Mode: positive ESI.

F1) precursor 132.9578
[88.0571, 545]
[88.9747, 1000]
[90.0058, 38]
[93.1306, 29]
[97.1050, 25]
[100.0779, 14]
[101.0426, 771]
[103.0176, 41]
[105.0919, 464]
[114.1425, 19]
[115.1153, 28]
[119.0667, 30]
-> Reads as inorganic or metal-containing ion. This scan alone may not settle the call. Eluted at 10.1 min.

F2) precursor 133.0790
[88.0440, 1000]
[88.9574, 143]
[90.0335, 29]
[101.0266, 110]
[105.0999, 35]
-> Tentative composition C5H13N2S+. This scan alone may not settle the call. Some main peaks are unassigned, so the spectrum may be mixed. Eluted at 9.7 min.

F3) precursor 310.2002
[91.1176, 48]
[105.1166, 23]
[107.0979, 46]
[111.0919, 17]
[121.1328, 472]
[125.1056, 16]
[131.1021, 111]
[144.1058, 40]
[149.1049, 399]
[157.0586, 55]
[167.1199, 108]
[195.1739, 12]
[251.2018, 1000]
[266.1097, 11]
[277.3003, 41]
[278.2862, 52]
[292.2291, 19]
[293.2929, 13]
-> The ion is C15H29NNaO4+. Another ion of the same compound would help confirm this. Some main peaks are unassigned, so the spectrum may be mixed. Eluted at 10.4 min.

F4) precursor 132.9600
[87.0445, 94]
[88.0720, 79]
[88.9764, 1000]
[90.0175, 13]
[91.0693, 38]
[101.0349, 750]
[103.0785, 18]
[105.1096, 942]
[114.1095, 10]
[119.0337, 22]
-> Reads as inorganic or metal-containing ion. This scan alone may not settle the call. Eluted at 10.8 min.

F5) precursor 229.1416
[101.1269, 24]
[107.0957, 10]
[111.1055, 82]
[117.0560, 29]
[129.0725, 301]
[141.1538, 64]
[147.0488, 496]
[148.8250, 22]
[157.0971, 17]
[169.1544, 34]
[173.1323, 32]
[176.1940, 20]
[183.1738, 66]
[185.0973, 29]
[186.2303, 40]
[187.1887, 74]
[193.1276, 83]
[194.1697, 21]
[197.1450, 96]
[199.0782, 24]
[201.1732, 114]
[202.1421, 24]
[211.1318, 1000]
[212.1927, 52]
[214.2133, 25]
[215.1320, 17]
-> Tentative composition C12H21O4+. This scan alone may not settle the call. Eluted at 11.0 min.
Fragment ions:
- 211.1318 C12H19O3+ (loss of H2O)

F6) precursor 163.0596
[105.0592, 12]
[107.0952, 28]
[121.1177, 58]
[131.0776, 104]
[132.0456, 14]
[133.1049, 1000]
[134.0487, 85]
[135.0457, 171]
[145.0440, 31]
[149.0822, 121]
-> Tentative composition C6H11O5+. This scan alone may not settle the call. Some main peaks are unassigned, so the spectrum may be mixed. Eluted at 10.5 min.

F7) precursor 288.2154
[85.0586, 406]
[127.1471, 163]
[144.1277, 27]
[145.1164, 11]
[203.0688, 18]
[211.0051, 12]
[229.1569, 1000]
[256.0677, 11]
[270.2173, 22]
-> Tentative composition C15H30NO4+. This scan alone may not settle the call. Some main peaks are unassigned, so the spectrum may be mixed. Eluted at 10.5 min.

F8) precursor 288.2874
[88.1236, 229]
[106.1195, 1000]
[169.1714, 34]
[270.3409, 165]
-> Tentative composition C17H38NO2+. This scan alone may not settle the call. Some main peaks are unassigned, so the spectrum may be mixed. Eluted at 11.0 min.

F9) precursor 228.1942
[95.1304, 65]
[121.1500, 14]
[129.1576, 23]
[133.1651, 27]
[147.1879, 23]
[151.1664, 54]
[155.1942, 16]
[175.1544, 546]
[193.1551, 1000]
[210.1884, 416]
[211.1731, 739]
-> The ion is C13H26NO2+. This scan alone may not settle the call. Some main peaks are unassigned, so the spectrum may be mixed. Eluted at 11.1 min.

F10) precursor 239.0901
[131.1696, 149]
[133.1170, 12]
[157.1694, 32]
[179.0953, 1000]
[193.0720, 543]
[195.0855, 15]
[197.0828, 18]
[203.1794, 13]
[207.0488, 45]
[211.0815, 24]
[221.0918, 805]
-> Tentative composition C12H15O5+. This scan alone may not settle the call. Some main peaks are unassigned, so the spectrum may be mixed. Eluted at 10.5 min.

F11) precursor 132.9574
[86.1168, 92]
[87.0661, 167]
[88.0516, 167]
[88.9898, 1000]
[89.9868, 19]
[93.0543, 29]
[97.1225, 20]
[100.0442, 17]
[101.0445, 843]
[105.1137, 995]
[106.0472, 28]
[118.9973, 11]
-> Reads as inorganic or metal-containing ion. This scan alone may not settle the call. Eluted at 10.5 min.

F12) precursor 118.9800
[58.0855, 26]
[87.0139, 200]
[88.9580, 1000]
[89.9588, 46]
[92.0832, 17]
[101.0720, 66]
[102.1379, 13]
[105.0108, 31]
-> Reads as inorganic or metal-containing ion. This scan alone may not settle the call. Eluted at 10.5 min.

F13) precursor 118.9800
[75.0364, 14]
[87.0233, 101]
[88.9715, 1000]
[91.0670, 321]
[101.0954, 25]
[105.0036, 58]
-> Reads as inorganic or metal-containing ion. This scan alone may not settle the call. Eluted at 10.0 min.

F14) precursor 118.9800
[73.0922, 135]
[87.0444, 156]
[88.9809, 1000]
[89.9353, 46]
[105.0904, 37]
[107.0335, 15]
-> Reads as inorganic or metal-containing ion. This scan alone may not settle the call. Eluted at 9.6 min.

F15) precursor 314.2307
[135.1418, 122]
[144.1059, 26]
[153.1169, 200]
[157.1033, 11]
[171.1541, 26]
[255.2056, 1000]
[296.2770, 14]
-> Tentative composition C17H32NO4+. This scan alone may not settle the call. Some main peaks are unassigned, so the spectrum may be mixed. Eluted at 10.7 min.

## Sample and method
Sample origin: Homo sapiens
Mass spectrometer: LTQ Orbitrap Velos (Thermo Scientific)
Material: maternal plasma
Dataset: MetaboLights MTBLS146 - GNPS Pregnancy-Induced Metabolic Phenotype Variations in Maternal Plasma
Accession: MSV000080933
